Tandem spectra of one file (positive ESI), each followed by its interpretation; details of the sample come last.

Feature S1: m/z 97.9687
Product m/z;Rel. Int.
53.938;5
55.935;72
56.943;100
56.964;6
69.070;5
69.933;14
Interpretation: Likely inorganic or metal-containing ion.

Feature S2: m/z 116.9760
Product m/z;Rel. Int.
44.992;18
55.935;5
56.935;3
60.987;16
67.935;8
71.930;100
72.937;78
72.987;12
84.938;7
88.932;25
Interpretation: Likely inorganic or metal-containing ion.

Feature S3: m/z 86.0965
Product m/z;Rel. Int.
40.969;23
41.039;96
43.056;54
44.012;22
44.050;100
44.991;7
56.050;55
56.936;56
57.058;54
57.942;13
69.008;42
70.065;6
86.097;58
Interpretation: Ion formula probably C5H12N+. The call may need more than this one scan.
Peak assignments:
  m/z 41.039 C3H5+ (C2H7N lost)
  m/z 44.050 C2H6N+ (C3H6 lost)
  m/z 56.050 C3H6N+ (C2H6 lost)
  m/z 70.065 C4H8N+ (CH4 lost)
  m/z 86.097 C5H12N+ precursor

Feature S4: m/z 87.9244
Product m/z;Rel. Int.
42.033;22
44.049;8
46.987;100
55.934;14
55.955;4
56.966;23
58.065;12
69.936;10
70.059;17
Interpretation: Not annotated.

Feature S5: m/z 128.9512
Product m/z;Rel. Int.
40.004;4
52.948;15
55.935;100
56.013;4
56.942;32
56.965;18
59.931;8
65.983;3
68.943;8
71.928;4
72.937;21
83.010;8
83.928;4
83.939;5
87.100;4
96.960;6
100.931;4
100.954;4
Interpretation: Likely inorganic or metal-containing ion.

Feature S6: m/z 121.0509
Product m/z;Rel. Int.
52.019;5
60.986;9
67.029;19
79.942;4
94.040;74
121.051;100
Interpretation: Likely Purine, c1ncc2nc[nH]c2n1 (C5H4N4, [M+H]+). Likely class: Diazines.
Candidates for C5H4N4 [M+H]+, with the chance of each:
  Purine, c1ncc2nc[nH]c2n1 80%
  4-aminopyrimidine-5-carbonitrile, N#Cc1cncnc1N 4%
  1H-pyrrolo[2,3-d]imidazol-5-imine, N=C1C=c2[nH]cnc2=N1 3%
  other 13%
Peak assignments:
  m/z 52.019 C3H2N+ (C2H3N3 lost)
  m/z 67.029 C3H3N2+ (C2H2N2 lost)
  m/z 94.040 C4H4N3+ (HCN lost)
  m/z 121.051 C5H5N4+ precursor

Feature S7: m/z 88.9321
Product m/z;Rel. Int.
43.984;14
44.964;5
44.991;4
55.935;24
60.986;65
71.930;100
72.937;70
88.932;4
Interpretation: Likely inorganic or metal-containing ion.

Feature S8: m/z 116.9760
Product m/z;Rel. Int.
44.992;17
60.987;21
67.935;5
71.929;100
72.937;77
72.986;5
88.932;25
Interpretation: Likely inorganic or metal-containing ion.

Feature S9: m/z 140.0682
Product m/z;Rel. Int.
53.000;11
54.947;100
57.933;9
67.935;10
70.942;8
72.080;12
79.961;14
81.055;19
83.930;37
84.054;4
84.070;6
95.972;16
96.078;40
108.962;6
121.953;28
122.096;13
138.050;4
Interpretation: Ion formula probably C5H11NNaO2+. The call may need more than this one scan. Some main peaks are unassigned, so the spectrum may be mixed.

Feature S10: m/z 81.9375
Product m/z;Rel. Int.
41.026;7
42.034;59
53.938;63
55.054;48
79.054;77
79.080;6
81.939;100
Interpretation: Not annotated.

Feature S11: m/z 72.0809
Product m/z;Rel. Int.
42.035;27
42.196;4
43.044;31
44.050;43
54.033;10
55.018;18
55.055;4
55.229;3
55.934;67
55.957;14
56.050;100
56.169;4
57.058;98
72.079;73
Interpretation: Ion formula probably C4H10N+. The call may need more than this one scan.
Peak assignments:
  m/z 42.035 C2H4N+ (C2H6 lost)
  m/z 44.050 C2H6N+ (C2H4 lost)
  m/z 56.050 C3H6N+ (CH4 lost)

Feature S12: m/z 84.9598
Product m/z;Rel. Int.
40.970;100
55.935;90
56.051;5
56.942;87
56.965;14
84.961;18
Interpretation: Likely inorganic or metal-containing ion.

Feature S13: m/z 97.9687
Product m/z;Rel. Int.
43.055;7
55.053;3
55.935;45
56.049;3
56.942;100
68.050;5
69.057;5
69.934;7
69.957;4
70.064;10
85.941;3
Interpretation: Likely inorganic or metal-containing ion.

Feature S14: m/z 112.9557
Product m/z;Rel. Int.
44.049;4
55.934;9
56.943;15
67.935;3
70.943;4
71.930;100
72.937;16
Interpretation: Likely inorganic or metal-containing ion.

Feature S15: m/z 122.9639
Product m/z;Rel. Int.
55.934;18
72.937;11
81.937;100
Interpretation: Likely inorganic or metal-containing ion.

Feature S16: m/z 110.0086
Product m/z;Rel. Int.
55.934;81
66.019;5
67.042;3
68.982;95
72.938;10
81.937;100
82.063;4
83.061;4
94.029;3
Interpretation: Likely inorganic or metal-containing ion.

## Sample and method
Source: Homo sapiens
Mass spectrometer: 6545 Q-TOF LC/MS
Dose: 40 uL injection
Project: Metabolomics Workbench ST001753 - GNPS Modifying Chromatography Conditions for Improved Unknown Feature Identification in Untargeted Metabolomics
Tags: GNPS
